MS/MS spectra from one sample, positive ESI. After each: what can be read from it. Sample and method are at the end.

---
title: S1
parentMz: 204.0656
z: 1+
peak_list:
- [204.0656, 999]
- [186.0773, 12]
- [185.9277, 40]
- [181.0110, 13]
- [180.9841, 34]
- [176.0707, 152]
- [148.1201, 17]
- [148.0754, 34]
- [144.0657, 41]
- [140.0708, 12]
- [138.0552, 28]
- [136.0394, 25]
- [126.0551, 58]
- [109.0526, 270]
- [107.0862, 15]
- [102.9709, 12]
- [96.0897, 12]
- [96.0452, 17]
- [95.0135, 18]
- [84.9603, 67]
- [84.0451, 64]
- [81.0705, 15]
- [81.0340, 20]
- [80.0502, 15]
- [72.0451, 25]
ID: Ion C11H10NO3+, likely [M+H]+ of C11H9NO3; structure open. Confidence 0.85. Eluted at 5.2 min.
Peaks:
  204.0656 C11H10NO3+ precursor
  176.0707 C10H10NO2+
  148.0754 C9H10NO+
  138.0552 C7H8NO2+
  136.0394 C7H6NO2+
  109.0526 C6H7NO+•
  96.0452 C5H6NO+
  95.0135 C5H3O2+
  84.0451 C4H6NO+
  81.0340 C5H5O+
  80.0502 C5H6N+
  72.0451 C3H6NO+

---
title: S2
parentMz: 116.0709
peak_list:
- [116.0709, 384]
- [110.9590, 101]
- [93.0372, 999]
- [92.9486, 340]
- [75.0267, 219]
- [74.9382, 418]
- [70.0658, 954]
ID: Ion C5H10NO2+, likely [M+H]+ of C5H9NO2; structure open. Some main peaks are unassigned, so the spectrum may be mixed. Eluted at 4.9 min.

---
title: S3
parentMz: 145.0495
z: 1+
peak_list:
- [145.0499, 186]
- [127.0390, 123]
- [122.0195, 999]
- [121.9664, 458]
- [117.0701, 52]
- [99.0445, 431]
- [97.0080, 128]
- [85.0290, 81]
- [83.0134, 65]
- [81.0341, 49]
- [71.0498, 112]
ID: The ion is C6H9O4+. Some main peaks are unassigned, so the spectrum may be mixed. Eluted at 5.3 min.

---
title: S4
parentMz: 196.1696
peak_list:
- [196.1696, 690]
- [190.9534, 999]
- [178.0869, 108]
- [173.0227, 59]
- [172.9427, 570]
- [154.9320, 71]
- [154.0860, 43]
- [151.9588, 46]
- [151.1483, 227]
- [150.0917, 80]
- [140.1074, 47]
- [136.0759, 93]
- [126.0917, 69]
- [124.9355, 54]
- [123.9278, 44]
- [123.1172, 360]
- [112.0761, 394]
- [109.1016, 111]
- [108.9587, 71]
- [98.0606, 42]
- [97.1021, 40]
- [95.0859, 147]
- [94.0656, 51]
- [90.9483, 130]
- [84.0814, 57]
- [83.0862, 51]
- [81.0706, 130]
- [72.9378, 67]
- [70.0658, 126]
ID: Tentative composition C12H22NO+. Eluted at 5.1 min.

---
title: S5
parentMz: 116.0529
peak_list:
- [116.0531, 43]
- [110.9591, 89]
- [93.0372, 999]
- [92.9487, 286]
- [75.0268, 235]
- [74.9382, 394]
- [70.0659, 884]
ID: Tentative composition C5H10NS+. The call may need more than this one scan. Some main peaks are unassigned, so the spectrum may be mixed. Eluted at 5.1 min.

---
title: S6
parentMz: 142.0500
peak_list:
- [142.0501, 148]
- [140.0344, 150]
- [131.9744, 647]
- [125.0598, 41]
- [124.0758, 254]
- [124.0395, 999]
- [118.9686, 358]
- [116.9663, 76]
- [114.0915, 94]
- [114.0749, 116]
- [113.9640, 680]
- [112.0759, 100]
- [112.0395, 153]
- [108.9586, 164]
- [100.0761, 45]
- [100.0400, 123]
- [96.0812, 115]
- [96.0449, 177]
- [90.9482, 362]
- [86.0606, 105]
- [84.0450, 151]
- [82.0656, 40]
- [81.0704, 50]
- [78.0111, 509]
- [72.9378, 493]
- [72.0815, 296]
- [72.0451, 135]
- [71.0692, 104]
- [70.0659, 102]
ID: Ion C6H8NO3+, likely [M+H]+ of C6H7NO3; structure open. Eluted at 5.0 min.

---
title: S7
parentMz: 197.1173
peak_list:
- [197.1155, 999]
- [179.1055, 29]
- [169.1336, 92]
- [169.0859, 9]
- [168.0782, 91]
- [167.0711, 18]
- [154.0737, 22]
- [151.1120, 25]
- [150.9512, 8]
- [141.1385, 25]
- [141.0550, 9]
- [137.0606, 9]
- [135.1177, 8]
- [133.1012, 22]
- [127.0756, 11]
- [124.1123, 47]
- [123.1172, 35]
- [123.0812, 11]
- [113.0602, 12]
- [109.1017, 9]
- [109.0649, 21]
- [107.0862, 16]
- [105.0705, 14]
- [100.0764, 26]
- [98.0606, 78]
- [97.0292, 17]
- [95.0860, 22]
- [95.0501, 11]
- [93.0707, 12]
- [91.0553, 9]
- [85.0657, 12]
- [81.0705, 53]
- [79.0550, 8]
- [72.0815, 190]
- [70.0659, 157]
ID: Precursor loses CH2O2 to 151.1120, CH2O2 + H2O to 133.1012, C2H2O3 to 123.1172. Low-mass fragments fit 167.0711 C9H11O3+, 151.1120 C10H15O+, 133.1012 C10H13+, 127.0756 C7H11O2+, 124.1123 C8H14N+, 123.1172 C9H15+, 113.0602 C6H9O2+, 109.0649 C7H9O+, 107.0862 C8H11+, 105.0705 C8H9+, 95.0860 C7H11+, 81.0705 C6H9+. No confident formula. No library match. Eluted at 5.3 min.

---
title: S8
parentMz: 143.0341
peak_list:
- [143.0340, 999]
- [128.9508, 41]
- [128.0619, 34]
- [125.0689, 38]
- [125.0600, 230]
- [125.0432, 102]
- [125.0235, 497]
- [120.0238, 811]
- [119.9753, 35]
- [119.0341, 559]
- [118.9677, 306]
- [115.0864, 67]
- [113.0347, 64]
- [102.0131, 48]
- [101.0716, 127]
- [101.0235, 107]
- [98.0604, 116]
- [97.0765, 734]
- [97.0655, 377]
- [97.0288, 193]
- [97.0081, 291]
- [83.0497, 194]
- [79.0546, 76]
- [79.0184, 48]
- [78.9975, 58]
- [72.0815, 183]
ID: The ion is C6H7O4+. Eluted at 5.1 min.

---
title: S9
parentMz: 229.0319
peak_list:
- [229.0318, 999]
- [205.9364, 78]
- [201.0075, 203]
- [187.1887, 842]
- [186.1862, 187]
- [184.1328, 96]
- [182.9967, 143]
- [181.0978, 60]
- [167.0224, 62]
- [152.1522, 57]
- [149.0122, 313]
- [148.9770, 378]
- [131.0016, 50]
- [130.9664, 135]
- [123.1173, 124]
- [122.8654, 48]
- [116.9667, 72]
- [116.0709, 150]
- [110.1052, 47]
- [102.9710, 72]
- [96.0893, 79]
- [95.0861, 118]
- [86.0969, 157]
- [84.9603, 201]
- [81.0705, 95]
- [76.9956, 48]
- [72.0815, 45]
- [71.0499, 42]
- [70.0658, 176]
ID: No confident formula. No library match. Eluted at 5.1 min.

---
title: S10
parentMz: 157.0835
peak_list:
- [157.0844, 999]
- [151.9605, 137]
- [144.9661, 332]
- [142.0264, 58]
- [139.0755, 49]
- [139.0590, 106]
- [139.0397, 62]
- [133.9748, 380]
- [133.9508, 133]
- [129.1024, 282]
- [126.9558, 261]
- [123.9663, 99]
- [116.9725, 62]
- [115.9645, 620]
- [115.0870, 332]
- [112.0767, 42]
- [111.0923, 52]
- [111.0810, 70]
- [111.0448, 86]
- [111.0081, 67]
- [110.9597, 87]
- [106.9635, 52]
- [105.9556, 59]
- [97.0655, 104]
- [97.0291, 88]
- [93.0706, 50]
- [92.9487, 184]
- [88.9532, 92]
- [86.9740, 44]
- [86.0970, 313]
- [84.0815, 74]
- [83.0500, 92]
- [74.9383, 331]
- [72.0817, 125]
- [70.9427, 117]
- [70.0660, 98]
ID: Low-mass fragments fit 115.0870 C5H11N2O+, 111.0923 C6H11N2+. No confident formula. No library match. Eluted at 5.0 min.

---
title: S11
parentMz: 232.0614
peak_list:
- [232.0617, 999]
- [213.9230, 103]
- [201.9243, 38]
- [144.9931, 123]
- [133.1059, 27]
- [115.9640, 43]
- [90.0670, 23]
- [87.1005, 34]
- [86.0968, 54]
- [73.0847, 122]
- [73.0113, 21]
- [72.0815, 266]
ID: [M+Na]+ of C7H15NO4S; best candidate, uncertain: 3[N-Morpholino]propane sulfonic acid, O=S(=O)(O)CCCN1CCOCC1. The call may need more than this one scan. Confidence 0.57. Eluted at 5.1 min.
Possible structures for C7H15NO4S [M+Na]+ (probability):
  3[N-Morpholino]propane sulfonic acid, O=S(=O)(O)CCCN1CCOCC1: 0.57
  other: 0.43
Peaks:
  232.0617 C7H15NNaO4S+ precursor
  144.9931 C3H6NaO3S+
  86.0968 C5H12N+
  73.0113 C3H5S+
  72.0815 C4H10N+

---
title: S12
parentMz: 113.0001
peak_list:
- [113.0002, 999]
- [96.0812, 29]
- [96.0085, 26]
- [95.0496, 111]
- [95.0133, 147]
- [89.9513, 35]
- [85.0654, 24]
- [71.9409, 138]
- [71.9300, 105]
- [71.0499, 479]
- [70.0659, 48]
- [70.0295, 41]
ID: No confident formula. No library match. Eluted at 5.1 min.

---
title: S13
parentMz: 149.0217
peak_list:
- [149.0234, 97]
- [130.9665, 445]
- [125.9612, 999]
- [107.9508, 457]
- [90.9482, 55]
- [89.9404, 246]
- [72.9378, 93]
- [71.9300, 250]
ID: Reads as inorganic or metal-containing ion. Confidence 0.80. Eluted at 5.0 min.

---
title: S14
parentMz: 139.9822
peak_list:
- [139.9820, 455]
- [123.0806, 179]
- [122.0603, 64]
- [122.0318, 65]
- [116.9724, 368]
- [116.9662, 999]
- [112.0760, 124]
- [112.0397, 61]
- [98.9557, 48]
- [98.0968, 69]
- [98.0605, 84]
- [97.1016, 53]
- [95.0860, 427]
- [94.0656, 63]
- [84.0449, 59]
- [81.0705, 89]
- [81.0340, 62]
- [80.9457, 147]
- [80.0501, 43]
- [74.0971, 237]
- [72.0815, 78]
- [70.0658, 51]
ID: No confident formula. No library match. Eluted at 5.1 min.

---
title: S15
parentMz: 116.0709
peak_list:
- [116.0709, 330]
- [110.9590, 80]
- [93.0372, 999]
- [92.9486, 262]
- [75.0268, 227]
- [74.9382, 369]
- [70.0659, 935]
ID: Ion C5H10NO2+, likely [M+H]+ of C5H9NO2; structure open. Some main peaks are unassigned, so the spectrum may be mixed. Eluted at 5.3 min.

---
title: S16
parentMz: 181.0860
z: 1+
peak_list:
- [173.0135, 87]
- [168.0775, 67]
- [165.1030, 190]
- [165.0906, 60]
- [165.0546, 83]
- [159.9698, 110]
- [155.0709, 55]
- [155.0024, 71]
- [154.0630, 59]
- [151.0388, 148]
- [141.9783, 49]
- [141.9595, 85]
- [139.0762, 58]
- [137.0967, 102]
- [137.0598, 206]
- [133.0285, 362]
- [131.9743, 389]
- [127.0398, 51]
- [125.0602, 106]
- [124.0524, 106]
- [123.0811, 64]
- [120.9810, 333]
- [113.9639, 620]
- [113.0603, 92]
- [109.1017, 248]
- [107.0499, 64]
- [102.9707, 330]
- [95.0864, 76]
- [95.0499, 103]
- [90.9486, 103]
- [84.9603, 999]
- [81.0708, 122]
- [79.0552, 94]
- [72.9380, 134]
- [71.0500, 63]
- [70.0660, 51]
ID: Ion C10H13O3+, likely [M+H]+ of C10H12O3; structure open. Some main peaks are unassigned, so the spectrum may be mixed. Eluted at 5.0 min.

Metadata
Mass spectrometer: Q Exactive
Run type: medium control
Extract: ethyl acetate
Medium: OBA agar
Study: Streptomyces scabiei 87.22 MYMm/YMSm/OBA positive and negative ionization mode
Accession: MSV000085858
